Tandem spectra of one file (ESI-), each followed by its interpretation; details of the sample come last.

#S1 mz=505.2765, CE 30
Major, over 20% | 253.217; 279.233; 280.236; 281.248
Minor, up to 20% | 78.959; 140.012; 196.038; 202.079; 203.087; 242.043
C24H43NO8P-; most likely C24H44NO8P as [M-H]-. No structure assigned. What was isolated is the M+1 isotope of that ion. (p = 0.71). tR 195 s.

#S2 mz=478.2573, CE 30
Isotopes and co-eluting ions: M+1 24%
Major, over 20% | 253.217 [C16H29O2-]; 254.221; 281.249 [C18H33O2-]
Minor, up to 20% | 140.012 [C2H7NO4P-]; 196.038 [C5H11NO5P-]; 202.079; 203.086; 255.231; 282.252
C22H41NO8P-; most likely C22H42NO8P as [M-H]-. No structure assigned. (p = 0.85). tR 195 s.
Chance of each structure for C22H42NO8P [M-H]-: 0.09 CCCCCCC=CCCCCCCCC(=O)OCC(COP(=O)(O)OCCN)OC=O (in silico); 0.06 CCCCCCC=CCCCCCCCC(=O)OC(COC=O)COP(=O)(O)OCCN (in silico); 0.85 something else

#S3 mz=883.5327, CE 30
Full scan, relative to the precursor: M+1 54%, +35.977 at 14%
Major, over 20% | 152.996; 202.079; 203.087; 241.012; 255.232 [C16H31O2-]; 281.249 [C18H33O2-]; 283.266; 301.218 [C20H29O2-]; 303.233 [C20H31O2-]; 883.535 [C45H81NaO13P- (precursor)]
Minor, up to 20% | 223.002; 241.042; 256.237; 259.024 [C13H7O6-]; 282.253; 297.039; 304.237; 315.052 [C16H11O7-]; 327.234 [C22H31O2-]; 328.237; 329.250; 391.227; 417.242; 419.258; 553.277; 579.298; 581.310 [C27H50O11P-]; 597.309
Likely the lipid PI 36:2 (C45H83O13P, [M+Na-2H]-). Another ion of the same compound would help confirm this. (p = 0.87). tR 195 s.

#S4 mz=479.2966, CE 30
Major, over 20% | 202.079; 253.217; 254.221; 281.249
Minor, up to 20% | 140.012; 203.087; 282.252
Likely the lipid LPE 18:1 (C23H46NO7P, [M-H]-). What was isolated is the M+1 isotope of that ion. (p = 0.90) The spectrum may be mixed. tR 196 s.

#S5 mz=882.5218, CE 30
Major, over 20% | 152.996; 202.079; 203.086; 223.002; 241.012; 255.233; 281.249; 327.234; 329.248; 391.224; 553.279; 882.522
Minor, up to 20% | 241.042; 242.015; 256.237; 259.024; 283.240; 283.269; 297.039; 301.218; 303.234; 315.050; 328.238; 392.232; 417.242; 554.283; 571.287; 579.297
[M-H]- of PI 38:6, C47H79O13P. What was isolated is the M+1 isotope of that ion. (p = 0.93). tR 196 s.

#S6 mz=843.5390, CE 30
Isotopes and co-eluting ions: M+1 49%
Major, over 20% | 202.079; 203.086
Minor, up to 20% | 201.071; 241.011 [C6H10O8P-]; 303.235; 377.244; 843.532 [C45H80O12P- (precursor)]
Best ion formula, uncertain: C45H80O12P-. (p = 0.71). tR 196 s.

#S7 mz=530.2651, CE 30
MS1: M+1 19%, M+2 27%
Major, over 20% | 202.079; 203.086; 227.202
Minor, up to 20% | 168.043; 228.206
Not annotated. tR 196 s.

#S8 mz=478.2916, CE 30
Major, over 20% | 253.217 [C16H29O2-]; 281.249 [C18H33O2-]
Minor, up to 20% | 140.012 [C2H7NO4P-]; 196.038 [C5H11NO5P-]; 202.079; 203.086; 254.221; 282.252
C23H45NO7P-; most likely C23H46NO7P as [M-H]-. No structure assigned. (p = 0.97) The spectrum may be mixed. tR 197 s.

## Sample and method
Instrument: Thermo Orbitrap Exploris 120
Run type: pooled QC
Sample metadata: material: Tumor cells; chromatography: HILIC; ACQUITY UPLC BEH Amide (150 x 2.1 mm, 1.7 μm)
Project: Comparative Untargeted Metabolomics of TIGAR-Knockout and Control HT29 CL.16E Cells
